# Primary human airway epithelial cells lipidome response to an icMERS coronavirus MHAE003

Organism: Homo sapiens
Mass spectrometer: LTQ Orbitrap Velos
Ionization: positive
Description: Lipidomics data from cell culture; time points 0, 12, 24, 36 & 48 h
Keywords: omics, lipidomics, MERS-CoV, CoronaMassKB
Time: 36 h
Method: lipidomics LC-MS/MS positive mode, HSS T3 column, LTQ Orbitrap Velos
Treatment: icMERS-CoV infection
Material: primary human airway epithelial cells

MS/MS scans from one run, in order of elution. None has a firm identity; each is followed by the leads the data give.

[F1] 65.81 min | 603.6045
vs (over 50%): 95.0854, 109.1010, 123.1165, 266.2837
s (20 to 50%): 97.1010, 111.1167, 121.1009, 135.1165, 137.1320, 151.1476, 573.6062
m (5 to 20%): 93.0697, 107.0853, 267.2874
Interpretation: By mass alone: 151.1476 C11H19+, 137.1320 C10H17+, 135.1165 C10H15+, 123.1165 C9H15+, 121.1009 C9H13+, 111.1167 C8H15+, 109.1010 C8H13+, 107.0853 C8H11+, 97.1010 C7H13+, 95.0854 C7H11+, 93.0697 C7H9+.

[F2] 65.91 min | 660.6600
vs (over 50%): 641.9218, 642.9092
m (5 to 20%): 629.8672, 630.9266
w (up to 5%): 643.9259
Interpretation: Likely inorganic or metal-containing ion.

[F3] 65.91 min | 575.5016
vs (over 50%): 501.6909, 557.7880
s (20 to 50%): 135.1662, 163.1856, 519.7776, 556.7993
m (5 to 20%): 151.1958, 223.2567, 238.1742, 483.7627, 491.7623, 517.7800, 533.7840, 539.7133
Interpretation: Likely inorganic or metal-containing ion.

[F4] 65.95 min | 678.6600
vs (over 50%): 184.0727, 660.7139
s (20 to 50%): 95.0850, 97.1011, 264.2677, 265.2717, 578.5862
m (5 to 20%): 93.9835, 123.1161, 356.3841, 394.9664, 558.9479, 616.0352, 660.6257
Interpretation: By mass alone: 123.1161 C9H15+, 97.1011 C7H13+, 95.0850 C7H11+.

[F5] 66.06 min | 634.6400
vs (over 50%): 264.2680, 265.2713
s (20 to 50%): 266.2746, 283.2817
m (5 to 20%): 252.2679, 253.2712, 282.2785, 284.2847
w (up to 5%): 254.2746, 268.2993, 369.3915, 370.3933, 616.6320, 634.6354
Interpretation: Ion formula probably C42H82NO2+. What was isolated is the M+2 isotope of that ion.

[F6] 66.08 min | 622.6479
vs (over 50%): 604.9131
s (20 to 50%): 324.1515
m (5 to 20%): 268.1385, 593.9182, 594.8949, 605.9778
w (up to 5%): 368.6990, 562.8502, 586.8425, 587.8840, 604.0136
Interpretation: Ion formula probably C41H84NO2+. A better scan would help confirm this.

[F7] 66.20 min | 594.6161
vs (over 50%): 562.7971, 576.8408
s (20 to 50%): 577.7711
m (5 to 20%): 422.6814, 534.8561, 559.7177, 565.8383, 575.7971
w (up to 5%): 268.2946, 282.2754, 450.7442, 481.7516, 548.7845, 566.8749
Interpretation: Likely inorganic or metal-containing ion.

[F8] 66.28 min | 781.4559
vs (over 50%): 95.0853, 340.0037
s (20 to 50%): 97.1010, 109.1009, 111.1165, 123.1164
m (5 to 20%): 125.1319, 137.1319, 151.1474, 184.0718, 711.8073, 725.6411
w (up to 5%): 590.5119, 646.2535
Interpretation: By mass alone: 151.1474 C11H19+, 137.1319 C10H17+, 125.1319 C9H17+, 123.1164 C9H15+, 111.1165 C8H15+, 109.1009 C8H13+, 97.1010 C7H13+, 95.0853 C7H11+.

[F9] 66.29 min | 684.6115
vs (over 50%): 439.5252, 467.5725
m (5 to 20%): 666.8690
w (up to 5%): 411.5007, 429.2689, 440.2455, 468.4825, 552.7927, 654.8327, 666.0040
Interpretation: Composition C41H82NO6+; not identified further. A better scan would help confirm this.

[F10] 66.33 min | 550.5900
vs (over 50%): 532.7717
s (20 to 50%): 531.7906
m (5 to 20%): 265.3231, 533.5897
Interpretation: Composition C37H76NO+; not identified further. A better scan would help confirm this.

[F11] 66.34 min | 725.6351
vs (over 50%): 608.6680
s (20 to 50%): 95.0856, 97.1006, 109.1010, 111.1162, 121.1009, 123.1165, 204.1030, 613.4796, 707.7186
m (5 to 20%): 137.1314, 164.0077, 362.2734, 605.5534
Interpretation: By mass alone: 123.1165 C9H15+, 121.1009 C9H13+, 111.1162 C8H15+, 109.1010 C8H13+, 97.1006 C7H13+, 95.0856 C7H11+.

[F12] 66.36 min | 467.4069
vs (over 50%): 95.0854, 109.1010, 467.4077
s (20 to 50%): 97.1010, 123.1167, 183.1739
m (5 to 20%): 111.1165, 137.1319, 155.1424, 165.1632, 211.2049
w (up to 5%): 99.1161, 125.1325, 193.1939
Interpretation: Ion formula probably C29H55O4+.
Fragment ions: m/z 95.0854 C7H11+; m/z 97.1010 C7H13+; m/z 109.1010 C8H13+; m/z 111.1165 C8H15+; m/z 123.1167 C9H15+; m/z 137.1319 C10H17+; m/z 155.1424 C10H19O+; m/z 165.1632 C12H21+; m/z 183.1739 C12H23O+; m/z 211.2049 C14H27O+; m/z 467.4077 precursor

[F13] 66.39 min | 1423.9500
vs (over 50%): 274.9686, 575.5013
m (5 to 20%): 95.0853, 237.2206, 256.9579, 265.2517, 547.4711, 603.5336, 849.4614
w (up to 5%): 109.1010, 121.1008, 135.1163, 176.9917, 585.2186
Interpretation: Tentatively the lipid CL 68:4 (C77H142O17P2, [M+Na]+).
Fragment ions: m/z 95.0853 C7H11+; m/z 135.1163 C10H15+; m/z 237.2206 C16H29O+; m/z 256.9579 C3H8NaO8P2+; m/z 265.2517 C18H33O+; m/z 274.9686 C3H10NaO9P2+

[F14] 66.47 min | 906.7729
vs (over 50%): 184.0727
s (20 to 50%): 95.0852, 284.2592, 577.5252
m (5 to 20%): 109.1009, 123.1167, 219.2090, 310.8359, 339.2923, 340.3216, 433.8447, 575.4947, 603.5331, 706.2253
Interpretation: Likely siloxane background ion. A better scan would help confirm this.

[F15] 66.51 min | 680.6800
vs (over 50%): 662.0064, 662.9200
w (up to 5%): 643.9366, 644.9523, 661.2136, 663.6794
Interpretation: Ion formula probably C44H88NO3+. What was isolated is the M+2 isotope of that ion.
